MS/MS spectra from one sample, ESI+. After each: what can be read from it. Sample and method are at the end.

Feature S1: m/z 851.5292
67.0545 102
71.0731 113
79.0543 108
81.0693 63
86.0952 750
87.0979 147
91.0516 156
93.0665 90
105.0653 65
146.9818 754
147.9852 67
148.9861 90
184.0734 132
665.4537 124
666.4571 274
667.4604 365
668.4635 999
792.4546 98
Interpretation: Fragments with one fitting formula: 105.0653 C3H9N2O2+, 81.0693 C6H9+, 79.0543 C6H7+, 67.0545 C5H7+. Formula: undetermined. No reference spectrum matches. Elutes at 19.5 min.

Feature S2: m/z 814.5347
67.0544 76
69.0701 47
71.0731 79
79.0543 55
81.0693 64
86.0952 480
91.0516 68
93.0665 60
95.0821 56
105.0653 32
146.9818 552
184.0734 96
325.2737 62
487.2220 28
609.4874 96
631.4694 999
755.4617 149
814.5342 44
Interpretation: Ion C45H78NNaO8P+, likely [M+Na]+ of C45H78NO8P; structure open. (p = 0.88). Elutes at 19.5 min.
Peak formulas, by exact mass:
814.5342 precursor
755.4617 C42H69NaO8P+
631.4694 C42H63O4+
146.9818 C2H5NaO4P+
86.0952 C5H12N+
81.0693 C6H9+
79.0543 C6H7+
69.0701 C5H9+
67.0544 C5H7+

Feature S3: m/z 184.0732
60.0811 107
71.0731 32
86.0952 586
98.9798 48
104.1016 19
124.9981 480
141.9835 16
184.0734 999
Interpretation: Tentative composition C5H15NO4P+. This spectrum alone may not be enough to confirm it. (p = 0.84). Elutes at 19.5 min.
Peak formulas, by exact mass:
184.0734 precursor
86.0952 C5H12N+
60.0811 C3H10N+

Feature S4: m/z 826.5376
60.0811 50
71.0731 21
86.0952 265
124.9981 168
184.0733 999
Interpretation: Tentative composition C46H78NNaO8P+. Another ion of the same compound would help confirm this. (p = 0.90). Elutes at 19.5 min.
Peak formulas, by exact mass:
86.0952 C5H12N+
60.0811 C3H10N+

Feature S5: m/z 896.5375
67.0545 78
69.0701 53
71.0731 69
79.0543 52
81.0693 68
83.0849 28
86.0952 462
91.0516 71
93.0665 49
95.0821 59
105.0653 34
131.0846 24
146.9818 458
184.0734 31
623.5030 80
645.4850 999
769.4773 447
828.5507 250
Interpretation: Fragments with one fitting formula: 81.0693 C6H9+, 79.0543 C6H7+, 69.0701 C5H9+, 67.0545 C5H7+. Formula: undetermined. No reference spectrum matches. Elutes at 19.5 min.

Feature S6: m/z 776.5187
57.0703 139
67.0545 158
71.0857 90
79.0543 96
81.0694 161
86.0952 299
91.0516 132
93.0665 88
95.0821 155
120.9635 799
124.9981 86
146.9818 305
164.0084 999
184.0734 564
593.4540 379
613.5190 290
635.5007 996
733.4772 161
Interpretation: Tentative composition C42H76NNaO8P+. Another ion of the same compound would help confirm this. (p = 0.81). Elutes at 19.5 min.
Peak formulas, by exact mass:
733.4772 C40H71NaO8P+
593.4540 C39H61O4+
164.0084 C2H8NNaO4P+
146.9818 C2H5NaO4P+
86.0952 C5H12N+
81.0694 C6H9+
79.0543 C6H7+
71.0857 C5H11+
67.0545 C5H7+
57.0703 C4H9+

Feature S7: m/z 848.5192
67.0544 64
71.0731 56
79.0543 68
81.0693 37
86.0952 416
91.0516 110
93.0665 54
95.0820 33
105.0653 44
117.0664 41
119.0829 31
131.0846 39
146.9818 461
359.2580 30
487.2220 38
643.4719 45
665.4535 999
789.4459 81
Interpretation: Ion C48H76NNaO8P+, likely [M+Na]+ of C48H76NO8P; structure open. (p = 0.96). Elutes at 19.5 min.
Peak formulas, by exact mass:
789.4459 C45H67NaO8P+
146.9818 C2H5NaO4P+
86.0952 C5H12N+
79.0543 C6H7+
67.0544 C5H7+

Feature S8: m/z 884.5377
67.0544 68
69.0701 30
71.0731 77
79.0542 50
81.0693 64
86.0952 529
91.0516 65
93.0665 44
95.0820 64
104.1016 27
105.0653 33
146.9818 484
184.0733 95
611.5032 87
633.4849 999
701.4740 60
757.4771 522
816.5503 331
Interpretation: Fragments with one fitting formula: 81.0693 C6H9+, 67.0544 C5H7+. Formula: undetermined. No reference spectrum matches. Elutes at 19.5 min.

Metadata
Species: Caenorhabditis elegans
Mass spectrometer: Q Exactive HF
This injection: material: spent medium (exo-metabolome); method: positive ion mode; genotype: cest-33 mutant
Data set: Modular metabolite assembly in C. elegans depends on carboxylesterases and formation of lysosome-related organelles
